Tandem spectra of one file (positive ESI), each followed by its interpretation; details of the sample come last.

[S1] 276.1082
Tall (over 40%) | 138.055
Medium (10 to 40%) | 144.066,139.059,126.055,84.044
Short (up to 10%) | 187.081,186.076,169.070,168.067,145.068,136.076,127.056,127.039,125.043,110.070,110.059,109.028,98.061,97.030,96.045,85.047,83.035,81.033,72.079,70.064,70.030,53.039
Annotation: Likely N-Acetylmuramic Acid, CC(=O)NC1C(O)OC(CO)C(O)C1OC(C)C(=O)O (C11H19NO8, [M+H-H2O]+). (p = 0.76). RT 4.1 min.
Chance of each structure: 0.76 N-Acetylmuramic Acid, CC(=O)NC1C(O)OC(CO)C(O)C1OC(C)C(=O)O as [M+H-H2O]+; 0.13 CC(O)=NC1C2OCC(O2)C(O)C1OC(C)C(=O)O as [M+H]+; 0.11 none of these
Assigned peaks: 144.066 C6H10NO3+; 138.055 C7H8NO2+; 127.039 C6H7O3+; 126.055 C6H8NO2+; 109.028 C6H5O2+; 98.061 C5H8NO+; 96.045 C5H6NO+; 84.044 C4H6NO+; 81.033 C5H5O+

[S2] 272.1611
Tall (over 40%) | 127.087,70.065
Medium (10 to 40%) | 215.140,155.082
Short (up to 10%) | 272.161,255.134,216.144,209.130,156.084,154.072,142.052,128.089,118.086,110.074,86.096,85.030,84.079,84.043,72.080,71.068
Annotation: Tentatively Gly-Pro-Val, CC(C)C(NC(=O)C1CCCN1C(=O)CN)C(=O)O or a related isomer (C12H21N3O4, [M+H]+). Likely class: Polypeptides. (p = 0.67). RT 4.2 min.
Chance of each structure for C12H21N3O4 [M+H]+: 0.67 Gly-Pro-Val, CC(C)C(NC(=O)C1CCCN1C(=O)CN)C(=O)O; 0.33 none of these
Assigned peaks: 272.161 precursor; 215.140 C10H19N2O3+; 155.082 C7H11N2O2+; 127.087 C6H11N2O+; 70.065 C4H8N+

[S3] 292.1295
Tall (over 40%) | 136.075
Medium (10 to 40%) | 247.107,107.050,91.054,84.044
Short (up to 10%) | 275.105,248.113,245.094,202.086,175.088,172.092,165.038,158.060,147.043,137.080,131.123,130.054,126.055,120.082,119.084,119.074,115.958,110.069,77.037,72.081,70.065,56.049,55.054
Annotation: Likely formula C14H17N3O4 ([M+H]+, ion C14H18N3O4+). Likely class: Carboxylic acids and derivatives. (p = 0.77). RT 4.1 min.
Assigned peaks: 247.107 C13H15N2O3+; 202.086 C12H12NO2+; 175.088 C10H11N2O+; 158.060 C10H8NO+; 136.075 C8H10NO+; 126.055 C6H8NO2+; 120.082 C8H10N+; 107.050 C7H7O+; 91.054 C7H7+; 84.044 C4H6NO+; 72.081 C4H10N+; 70.065 C4H8N+; 56.049 C3H6N+; 55.054 C4H7+

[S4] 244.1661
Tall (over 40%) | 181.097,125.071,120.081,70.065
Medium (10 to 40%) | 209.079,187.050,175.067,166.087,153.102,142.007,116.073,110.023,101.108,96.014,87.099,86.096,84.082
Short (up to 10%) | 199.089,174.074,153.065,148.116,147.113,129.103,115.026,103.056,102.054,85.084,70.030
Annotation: Tentative composition C11H22N3O3+. A better scan would help confirm this. (p = 0.70). RT 4.1 min.
Assigned peaks: 181.097 C9H13N2O2+; 166.087 C9H12NO2+; 153.102 C8H13N2O+; 147.113 C6H15N2O2+; 129.103 C6H13N2O+; 125.071 C6H9N2O+; 120.081 C8H10N+; 110.023 C5H4NO2+; 102.054 C4H8NO2+; 101.108 C5H13N2+; 86.096 C5H12N+; 84.082 C5H10N+; 70.065 C4H8N+

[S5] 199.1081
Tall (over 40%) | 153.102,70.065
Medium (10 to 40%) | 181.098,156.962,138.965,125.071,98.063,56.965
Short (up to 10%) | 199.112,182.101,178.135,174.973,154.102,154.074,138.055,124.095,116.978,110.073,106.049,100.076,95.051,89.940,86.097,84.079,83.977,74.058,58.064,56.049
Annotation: Likely formula C9H14N2O3 ([M+H]+, ion C9H15N2O3+). (p = 0.77). RT 4.2 min.
Chance of each structure for C9H14N2O3 [M+H]+: 0.21 CN1C(=O)C2CCCN2C(=O)C1(C)O; 0.79 none of these
Assigned peaks: 181.098 C9H13N2O2+; 153.102 C8H13N2O+; 138.055 C7H8NO2+; 125.071 C6H9N2O+; 100.076 C5H10NO+; 86.097 C5H12N+; 70.065 C4H8N+; 56.049 C3H6N+

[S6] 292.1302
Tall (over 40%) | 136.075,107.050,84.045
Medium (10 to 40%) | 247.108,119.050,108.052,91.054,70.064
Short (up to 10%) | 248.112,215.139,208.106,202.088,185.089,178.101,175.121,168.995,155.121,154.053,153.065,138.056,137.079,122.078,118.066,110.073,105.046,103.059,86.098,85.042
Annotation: Likely formula C14H17N3O4 ([M+H]+, ion C14H18N3O4+). (p = 0.79). RT 4.2 min.
Assigned peaks: 247.108 C13H15N2O3+; 138.056 C7H8NO2+; 136.075 C8H10NO+; 119.050 C8H7O+; 118.066 C8H8N+; 107.050 C7H7O+; 91.054 C7H7+; 84.045 C4H6NO+; 70.064 C4H8N+

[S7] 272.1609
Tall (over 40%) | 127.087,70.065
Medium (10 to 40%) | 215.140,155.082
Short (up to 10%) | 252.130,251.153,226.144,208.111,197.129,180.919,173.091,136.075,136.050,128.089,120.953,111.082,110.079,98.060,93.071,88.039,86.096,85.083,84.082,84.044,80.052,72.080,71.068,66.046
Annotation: Tentatively Gly-Pro-Val, CC(C)C(NC(=O)C1CCCN1C(=O)CN)C(=O)O or a related isomer (C12H21N3O4, [M+H]+). (p = 0.65). RT 4.1 min.
Chance of each structure for C12H21N3O4 [M+H]+: 0.65 Gly-Pro-Val, CC(C)C(NC(=O)C1CCCN1C(=O)CN)C(=O)O; 0.35 none of these
Assigned peaks: 155.082 C7H11N2O2+; 127.087 C6H11N2O+; 86.096 C5H12N+; 70.065 C4H8N+

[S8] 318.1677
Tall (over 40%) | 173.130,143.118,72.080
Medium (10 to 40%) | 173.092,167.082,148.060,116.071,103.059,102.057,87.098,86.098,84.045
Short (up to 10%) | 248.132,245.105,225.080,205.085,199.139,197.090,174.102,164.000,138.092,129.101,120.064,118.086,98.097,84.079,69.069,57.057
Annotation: Likely formula C13H23N3O6 ([M+H]+, ion C13H24N3O6+). A better scan would help confirm this. (p = 0.90). RT 4.1 min.
Assigned peaks: 205.085 C12H13O3+; 174.102 C10H12N3+; 173.092 C7H13N2O3+; 167.082 C8H11N2O2+; 148.060 C5H10NO4+; 143.118 C7H15N2O+; 138.092 C8H12NO+; 118.086 C5H12NO2+; 116.071 C5H10NO2+; 98.097 C6H12N+; 84.045 C4H6NO+; 72.080 C4H10N+; 69.069 C5H9+

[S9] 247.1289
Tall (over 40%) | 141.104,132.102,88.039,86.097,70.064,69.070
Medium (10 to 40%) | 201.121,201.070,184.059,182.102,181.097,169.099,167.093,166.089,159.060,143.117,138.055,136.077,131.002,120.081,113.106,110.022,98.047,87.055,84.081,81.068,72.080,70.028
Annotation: Likely formula C10H18N2O5 ([M+H]+, ion C10H19N2O5+). (p = 0.81). RT 4.1 min.
Chance of each structure for C10H18N2O5 [M+H]+: 0.15 aspartylleucine, CC(C)CC(NC(=O)C(N)CC(=O)O)C(=O)O; 0.04 Asp-Ile, CCC(C)C(NC(=O)C(N)CC(=O)O)C(=O)O; 0.03 2-[(2-amino-3-carboxypropanoyl)amino]hexanoic acid, CCCCC(NC(=O)C(N)CC(=O)O)C(=O)O; 0.78 none of these
Assigned peaks: 182.102 C6H16NO5+; 181.097 C9H13N2O2+; 143.117 C7H15N2O+; 138.055 C7H8NO2+; 132.102 C6H14NO2+; 120.081 C8H10N+; 88.039 C3H6NO2+; 87.055 C3H7N2O+; 86.097 C5H12N+; 84.081 C5H10N+; 69.070 C5H9+

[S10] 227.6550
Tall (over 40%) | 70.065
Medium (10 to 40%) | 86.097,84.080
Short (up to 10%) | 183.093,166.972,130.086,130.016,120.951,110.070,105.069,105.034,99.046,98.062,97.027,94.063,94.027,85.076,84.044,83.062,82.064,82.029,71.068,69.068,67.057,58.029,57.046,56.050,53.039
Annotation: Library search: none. No confident formula. RT 4.0 min.

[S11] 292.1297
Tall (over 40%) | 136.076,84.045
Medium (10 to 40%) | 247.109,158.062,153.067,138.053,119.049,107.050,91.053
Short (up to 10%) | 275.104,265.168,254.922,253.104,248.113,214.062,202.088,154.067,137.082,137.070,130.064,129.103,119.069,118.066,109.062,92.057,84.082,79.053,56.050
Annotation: Likely formula C14H17N3O4 ([M+H]+, ion C14H18N3O4+). A better scan would help confirm this. (p = 0.74). RT 4.2 min.
Assigned peaks: 275.104 C14H15N2O4+; 247.109 C13H15N2O3+; 214.062 C11H8N3O2+; 137.070 C7H9N2O+; 136.076 C8H10NO+; 129.103 C6H13N2O+; 119.049 C8H7O+; 109.062 C2H9N2O3+; 91.053 C7H7+; 84.082 C5H10N+; 84.045 C4H6NO+; 79.053 C6H7+; 56.050 C3H6N+

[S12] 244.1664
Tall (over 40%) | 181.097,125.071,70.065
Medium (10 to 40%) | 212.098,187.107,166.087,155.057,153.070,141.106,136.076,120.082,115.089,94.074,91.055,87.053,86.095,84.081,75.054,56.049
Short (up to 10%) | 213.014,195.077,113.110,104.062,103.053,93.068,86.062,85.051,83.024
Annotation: Tentative composition C11H22N3O3+. (p = 0.58). RT 4.1 min.
Chance of each structure for C11H21N3O3 [M+H]+: 0.38 prolyllysine, NCCCCC(NC(=O)C1CCCN1)C(=O)O; 0.62 none of these
Assigned peaks: 187.107 C8H15N2O3+; 181.097 C9H13N2O2+; 166.087 C9H12NO2+; 136.076 C8H10NO+; 125.071 C6H9N2O+; 91.055 C7H7+; 84.081 C5H10N+; 83.024 C3H3N2O+; 70.065 C4H8N+

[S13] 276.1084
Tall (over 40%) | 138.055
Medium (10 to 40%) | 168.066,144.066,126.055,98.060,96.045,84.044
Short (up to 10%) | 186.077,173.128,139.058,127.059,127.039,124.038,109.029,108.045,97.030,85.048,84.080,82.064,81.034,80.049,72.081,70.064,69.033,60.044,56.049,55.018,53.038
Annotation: Likely N-Acetylmuramic Acid, CC(=O)NC1C(O)OC(CO)C(O)C1OC(C)C(=O)O (C11H19NO8, [M+H-H2O]+). (p = 0.76). RT 4.0 min.
Chance of each structure: 0.76 N-Acetylmuramic Acid, CC(=O)NC1C(O)OC(CO)C(O)C1OC(C)C(=O)O as [M+H-H2O]+; 0.13 CC(O)=NC1C2OCC(O2)C(O)C1OC(C)C(=O)O as [M+H]+; 0.11 none of these
Assigned peaks: 186.077 C8H12NO4+; 168.066 C8H10NO3+; 144.066 C6H10NO3+; 138.055 C7H8NO2+; 126.055 C6H8NO2+; 109.029 C6H5O2+; 98.060 C5H8NO+; 96.045 C5H6NO+; 84.044 C4H6NO+

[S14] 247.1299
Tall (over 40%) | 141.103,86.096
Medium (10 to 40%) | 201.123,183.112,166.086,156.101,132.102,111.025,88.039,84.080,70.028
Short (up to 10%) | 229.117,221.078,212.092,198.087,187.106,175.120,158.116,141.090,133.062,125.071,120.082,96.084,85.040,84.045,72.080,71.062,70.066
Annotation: Tentatively aspartylleucine, CC(C)CC(NC(=O)C(N)CC(=O)O)C(=O)O or a related isomer (C10H18N2O5, [M+H]+). Likely class: Carboxylic acids and derivatives. (p = 0.62). RT 4.1 min.
Chance of each structure for C10H18N2O5 [M+H]+: 0.62 aspartylleucine, CC(C)CC(NC(=O)C(N)CC(=O)O)C(=O)O; 0.08 Asp-Ile, CCC(C)C(NC(=O)C(N)CC(=O)O)C(=O)O; 0.30 none of these
Assigned peaks: 212.092 C10H14NO4+; 201.123 C9H17N2O3+; 166.086 C9H12NO2+; 141.103 C7H13N2O+; 132.102 C6H14NO2+; 125.071 C6H9N2O+; 88.039 C3H6NO2+; 86.096 C5H12N+; 85.040 C3H5N2O+; 84.080 C5H10N+; 84.045 C4H6NO+

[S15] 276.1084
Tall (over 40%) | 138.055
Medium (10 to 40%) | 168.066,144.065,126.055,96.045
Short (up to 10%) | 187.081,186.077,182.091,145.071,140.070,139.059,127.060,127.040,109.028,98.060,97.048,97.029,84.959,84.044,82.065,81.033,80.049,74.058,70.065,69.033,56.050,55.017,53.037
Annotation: Likely N-Acetylmuramic Acid, CC(=O)NC1C(O)OC(CO)C(O)C1OC(C)C(=O)O (C11H19NO8, [M+H-H2O]+). Likely class: Organooxygen compounds. (p = 0.75). RT 4.1 min.
Chance of each structure: 0.75 N-Acetylmuramic Acid, CC(=O)NC1C(O)OC(CO)C(O)C1OC(C)C(=O)O as [M+H-H2O]+; 0.13 CC(O)=NC1C2OCC(O2)C(O)C1OC(C)C(=O)O as [M+H]+; 0.12 none of these
Assigned peaks: 168.066 C8H10NO3+; 144.065 C6H10NO3+; 138.055 C7H8NO2+; 127.040 C6H7O3+; 126.055 C6H8NO2+; 98.060 C5H8NO+; 97.029 C5H5O2+; 96.045 C5H6NO+; 84.044 C4H6NO+

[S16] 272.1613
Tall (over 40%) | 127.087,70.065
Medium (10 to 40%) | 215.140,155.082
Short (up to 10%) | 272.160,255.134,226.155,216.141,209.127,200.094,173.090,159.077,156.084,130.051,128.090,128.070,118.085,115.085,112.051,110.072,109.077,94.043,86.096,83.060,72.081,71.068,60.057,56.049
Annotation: Tentatively Gly-Pro-Val, CC(C)C(NC(=O)C1CCCN1C(=O)CN)C(=O)O or a related isomer (C12H21N3O4, [M+H]+). (p = 0.67). RT 4.2 min.
Chance of each structure for C12H21N3O4 [M+H]+: 0.67 Gly-Pro-Val, CC(C)C(NC(=O)C1CCCN1C(=O)CN)C(=O)O; 0.33 none of these
Assigned peaks: 272.160 precursor; 215.140 C10H19N2O3+; 155.082 C7H11N2O2+; 127.087 C6H11N2O+; 70.065 C4H8N+

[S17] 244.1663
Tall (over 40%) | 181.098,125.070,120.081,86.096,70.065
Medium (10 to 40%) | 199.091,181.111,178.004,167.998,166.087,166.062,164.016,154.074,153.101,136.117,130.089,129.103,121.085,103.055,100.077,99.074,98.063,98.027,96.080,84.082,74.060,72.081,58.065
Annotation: Tentative composition C11H22N3O3+. A better scan would help confirm this. (p = 0.64). RT 4.1 min.
Assigned peaks: 181.098 C9H13N2O2+; 166.087 C9H12NO2+; 154.074 C7H10N2O2+•; 129.103 C6H13N2O+; 125.070 C6H9N2O+; 120.081 C8H10N+; 103.055 C8H7+; 100.077 C5H10NO+; 96.080 C6H10N+; 86.096 C5H12N+; 84.082 C5H10N+; 74.060 C3H8NO+; 72.081 C4H10N+; 70.065 C4H8N+; 58.065 C3H8N+

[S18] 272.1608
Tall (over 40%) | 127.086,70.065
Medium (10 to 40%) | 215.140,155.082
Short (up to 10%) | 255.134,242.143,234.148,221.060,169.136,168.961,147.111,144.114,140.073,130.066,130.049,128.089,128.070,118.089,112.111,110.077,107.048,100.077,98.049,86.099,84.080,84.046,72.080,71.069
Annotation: Tentatively Gly-Pro-Val, CC(C)C(NC(=O)C1CCCN1C(=O)CN)C(=O)O or a related isomer (C12H21N3O4, [M+H]+). (p = 0.66). RT 4.1 min.
Chance of each structure for C12H21N3O4 [M+H]+: 0.66 Gly-Pro-Val, CC(C)C(NC(=O)C1CCCN1C(=O)CN)C(=O)O; 0.34 none of these
Assigned peaks: 215.140 C10H19N2O3+; 155.082 C7H11N2O2+; 127.086 C6H11N2O+; 84.080 C5H10N+; 70.065 C4H8N+

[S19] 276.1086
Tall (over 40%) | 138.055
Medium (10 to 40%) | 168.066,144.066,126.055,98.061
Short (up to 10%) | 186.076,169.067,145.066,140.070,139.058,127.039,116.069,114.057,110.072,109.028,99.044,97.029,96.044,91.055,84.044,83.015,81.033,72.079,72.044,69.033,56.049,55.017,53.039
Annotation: Likely N-Acetylmuramic Acid, CC(=O)NC1C(O)OC(CO)C(O)C1OC(C)C(=O)O (C11H19NO8, [M+H-H2O]+). (p = 0.76). RT 4.1 min.
Chance of each structure: 0.76 N-Acetylmuramic Acid, CC(=O)NC1C(O)OC(CO)C(O)C1OC(C)C(=O)O as [M+H-H2O]+; 0.13 CC(O)=NC1C2OCC(O2)C(O)C1OC(C)C(=O)O as [M+H]+; 0.11 none of these
Assigned peaks: 186.076 C8H12NO4+; 168.066 C8H10NO3+; 144.066 C6H10NO3+; 138.055 C7H8NO2+; 127.039 C6H7O3+; 126.055 C6H8NO2+; 109.028 C6H5O2+; 98.061 C5H8NO+; 97.029 C5H5O2+; 96.044 C5H6NO+; 84.044 C4H6NO+; 69.033 C4H5O+

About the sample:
Source: Pseudomonas aeruginosa
Instrument: timsTOF Pro
Method: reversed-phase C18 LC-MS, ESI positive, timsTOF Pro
Strain: isolate F2059
Material: bacterial cell pellet
Time: grown to OD600 about 2
Medium: LB medium
Extract: methanol
Study: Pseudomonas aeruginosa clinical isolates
Keywords: Pseudomonas aeruginosa
Accession: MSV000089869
